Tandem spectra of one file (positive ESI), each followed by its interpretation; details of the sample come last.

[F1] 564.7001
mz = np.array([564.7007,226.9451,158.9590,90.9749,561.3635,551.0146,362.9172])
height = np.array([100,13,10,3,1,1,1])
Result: Likely inorganic or metal-containing ion. Confidence 0.80. Retention time: 10.8 min.

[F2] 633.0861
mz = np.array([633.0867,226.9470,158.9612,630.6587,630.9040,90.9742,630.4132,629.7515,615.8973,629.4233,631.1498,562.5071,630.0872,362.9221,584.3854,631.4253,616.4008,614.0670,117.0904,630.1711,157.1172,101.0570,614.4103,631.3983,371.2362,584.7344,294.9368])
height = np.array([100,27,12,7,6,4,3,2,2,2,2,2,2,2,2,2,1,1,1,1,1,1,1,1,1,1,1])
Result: Likely inorganic or metal-containing ion. Confidence 0.80. Retention time: 11.1 min.

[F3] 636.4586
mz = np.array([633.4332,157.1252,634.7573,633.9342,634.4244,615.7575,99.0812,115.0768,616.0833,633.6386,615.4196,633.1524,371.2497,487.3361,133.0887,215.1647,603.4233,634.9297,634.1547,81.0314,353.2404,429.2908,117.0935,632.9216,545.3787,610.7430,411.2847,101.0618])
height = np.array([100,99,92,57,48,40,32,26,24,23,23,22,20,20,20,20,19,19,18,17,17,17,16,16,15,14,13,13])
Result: Tentative composition C33H67NO8P+. Retention time: 9.0 min.

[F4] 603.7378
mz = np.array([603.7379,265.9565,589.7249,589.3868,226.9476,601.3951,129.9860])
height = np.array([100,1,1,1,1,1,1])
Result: Likely inorganic or metal-containing ion. Confidence 0.80. Retention time: 11.3 min.

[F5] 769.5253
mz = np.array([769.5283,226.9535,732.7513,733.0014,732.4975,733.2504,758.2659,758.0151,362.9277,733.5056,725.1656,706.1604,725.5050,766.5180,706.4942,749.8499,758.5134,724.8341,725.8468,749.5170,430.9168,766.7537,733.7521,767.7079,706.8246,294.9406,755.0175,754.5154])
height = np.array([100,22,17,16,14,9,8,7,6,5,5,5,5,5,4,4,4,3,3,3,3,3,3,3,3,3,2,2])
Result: Mass differences fit HF to 749.5170, 2 H2O to 733.5056. No confident formula. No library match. Retention time: 12.0 min.

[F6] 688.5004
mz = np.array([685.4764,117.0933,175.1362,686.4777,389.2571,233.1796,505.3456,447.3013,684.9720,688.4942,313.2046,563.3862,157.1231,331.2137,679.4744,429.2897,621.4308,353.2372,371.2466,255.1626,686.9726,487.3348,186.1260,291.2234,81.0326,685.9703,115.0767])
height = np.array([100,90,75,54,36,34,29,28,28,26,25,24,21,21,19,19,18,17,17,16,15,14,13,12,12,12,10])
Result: Tentative composition C37H70NO10+. Another ion of the same compound would help confirm this. Retention time: 8.9 min.

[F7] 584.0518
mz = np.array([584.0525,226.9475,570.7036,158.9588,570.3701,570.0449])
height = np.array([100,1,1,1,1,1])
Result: Likely inorganic or metal-containing ion. Confidence 0.80. Retention time: 11.0 min.

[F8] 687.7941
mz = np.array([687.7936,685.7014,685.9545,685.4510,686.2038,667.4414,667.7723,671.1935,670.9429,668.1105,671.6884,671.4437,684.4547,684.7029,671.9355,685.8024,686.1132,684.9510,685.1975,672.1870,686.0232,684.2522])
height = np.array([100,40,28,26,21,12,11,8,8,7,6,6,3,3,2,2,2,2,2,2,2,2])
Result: Likely inorganic or metal-containing ion. This scan alone may not settle the call. Confidence 0.60. Retention time: 10.4 min.

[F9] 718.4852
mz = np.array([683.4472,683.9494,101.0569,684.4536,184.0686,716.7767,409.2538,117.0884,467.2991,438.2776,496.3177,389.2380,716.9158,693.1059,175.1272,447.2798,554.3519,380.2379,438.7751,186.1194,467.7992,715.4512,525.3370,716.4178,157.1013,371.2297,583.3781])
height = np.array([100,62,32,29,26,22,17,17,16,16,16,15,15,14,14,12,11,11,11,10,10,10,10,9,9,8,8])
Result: Mass differences fit H2O + NH3 to 683.4472. Fragments with one fitting formula: 157.1013 C12H13+. No confident formula. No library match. Retention time: 9.5 min.

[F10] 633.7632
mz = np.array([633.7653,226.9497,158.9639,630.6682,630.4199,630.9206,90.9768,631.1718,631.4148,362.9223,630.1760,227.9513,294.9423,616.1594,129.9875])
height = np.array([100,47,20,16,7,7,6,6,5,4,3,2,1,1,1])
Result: Likely inorganic or metal-containing ion. Confidence 0.80. Retention time: 11.5 min.

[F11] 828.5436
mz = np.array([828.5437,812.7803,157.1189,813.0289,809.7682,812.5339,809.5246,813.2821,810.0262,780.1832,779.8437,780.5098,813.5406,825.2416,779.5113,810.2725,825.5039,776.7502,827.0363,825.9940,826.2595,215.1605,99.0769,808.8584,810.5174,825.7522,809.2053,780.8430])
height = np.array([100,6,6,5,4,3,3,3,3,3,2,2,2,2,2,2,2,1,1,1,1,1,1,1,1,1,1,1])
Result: Tentative composition C46H80NNaO8P+. This scan alone may not settle the call. Retention time: 10.8 min.

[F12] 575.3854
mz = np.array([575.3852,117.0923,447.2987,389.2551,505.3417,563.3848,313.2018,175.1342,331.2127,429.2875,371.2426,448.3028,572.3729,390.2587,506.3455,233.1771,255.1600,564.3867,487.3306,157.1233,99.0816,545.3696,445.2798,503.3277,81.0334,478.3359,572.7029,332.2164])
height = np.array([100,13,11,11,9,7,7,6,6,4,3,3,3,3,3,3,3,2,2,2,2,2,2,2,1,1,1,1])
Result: Fragments with one fitting formula: 157.1233 C9H17O2+, 117.0923 C6H13O2+, 99.0816 C6H11O+. No confident formula. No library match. Retention time: 8.1 min.

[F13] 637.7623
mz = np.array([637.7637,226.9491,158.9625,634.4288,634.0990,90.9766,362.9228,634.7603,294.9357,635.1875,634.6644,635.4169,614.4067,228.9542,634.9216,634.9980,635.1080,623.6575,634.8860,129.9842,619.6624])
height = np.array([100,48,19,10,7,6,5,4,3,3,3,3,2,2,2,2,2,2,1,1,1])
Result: Likely inorganic or metal-containing ion. Confidence 0.80. Retention time: 11.4 min.

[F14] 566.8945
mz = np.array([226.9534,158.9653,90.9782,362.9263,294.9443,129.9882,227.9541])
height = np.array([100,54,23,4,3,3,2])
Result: Likely inorganic or metal-containing ion. Confidence 0.80. Retention time: 12.0 min.

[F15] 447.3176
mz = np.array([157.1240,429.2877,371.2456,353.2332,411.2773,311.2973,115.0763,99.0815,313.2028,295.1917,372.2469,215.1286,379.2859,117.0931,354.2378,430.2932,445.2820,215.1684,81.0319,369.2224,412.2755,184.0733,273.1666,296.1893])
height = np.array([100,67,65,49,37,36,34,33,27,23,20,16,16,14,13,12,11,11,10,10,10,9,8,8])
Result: Fragments with one fitting formula: 115.0763 C6H11O2+, 99.0815 C6H11O+. No confident formula. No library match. Retention time: 8.0 min.

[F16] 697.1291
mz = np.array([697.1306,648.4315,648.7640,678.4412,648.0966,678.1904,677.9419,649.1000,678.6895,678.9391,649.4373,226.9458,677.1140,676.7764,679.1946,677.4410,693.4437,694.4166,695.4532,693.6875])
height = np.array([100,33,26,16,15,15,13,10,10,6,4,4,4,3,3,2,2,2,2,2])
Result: Likely inorganic or metal-containing ion. This scan alone may not settle the call. Confidence 0.72. Retention time: 11.0 min.

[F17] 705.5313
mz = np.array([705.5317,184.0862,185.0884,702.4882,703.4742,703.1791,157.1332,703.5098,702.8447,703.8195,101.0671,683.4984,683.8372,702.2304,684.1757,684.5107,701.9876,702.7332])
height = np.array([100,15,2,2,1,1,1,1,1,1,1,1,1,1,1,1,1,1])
label = ["C39H75N2NaO5P+ (precursor)","","","","","","C8H17N2O+","","","","","","","","","","",""]
Result: Tentative composition C39H75N2NaO5P+. Another ion of the same compound would help confirm this. Confidence 0.53. Retention time: 9.4 min.

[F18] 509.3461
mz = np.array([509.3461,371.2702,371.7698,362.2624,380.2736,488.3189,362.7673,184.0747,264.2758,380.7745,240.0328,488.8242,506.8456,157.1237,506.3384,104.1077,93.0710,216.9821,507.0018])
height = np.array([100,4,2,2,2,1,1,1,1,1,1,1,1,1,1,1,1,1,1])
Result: Fragments with one fitting formula: 104.1077 C5H14NO+, 93.0710 C7H9+. Commonly read as 104.1077 (choline), though other structures fit. No confident formula. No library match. Retention time: 8.1 min.

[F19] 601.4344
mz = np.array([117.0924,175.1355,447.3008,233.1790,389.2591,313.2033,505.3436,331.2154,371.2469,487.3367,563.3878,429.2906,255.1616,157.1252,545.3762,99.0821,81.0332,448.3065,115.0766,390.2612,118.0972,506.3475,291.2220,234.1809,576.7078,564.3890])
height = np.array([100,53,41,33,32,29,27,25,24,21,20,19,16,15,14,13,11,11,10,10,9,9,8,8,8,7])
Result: Mass differences fit C4H8 to 545.3762. Fragments with one fitting formula: 115.0766 C6H11O2+. No confident formula. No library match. Retention time: 8.3 min.

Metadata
Organism or sample type: Mus musculus
Acquired on: impact
Preparation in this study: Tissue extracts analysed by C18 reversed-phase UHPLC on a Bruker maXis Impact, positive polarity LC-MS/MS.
Material: vagina
Treatment: Candida colonization
Method: C18 RP-UHPLC positive maXis Impact
Repository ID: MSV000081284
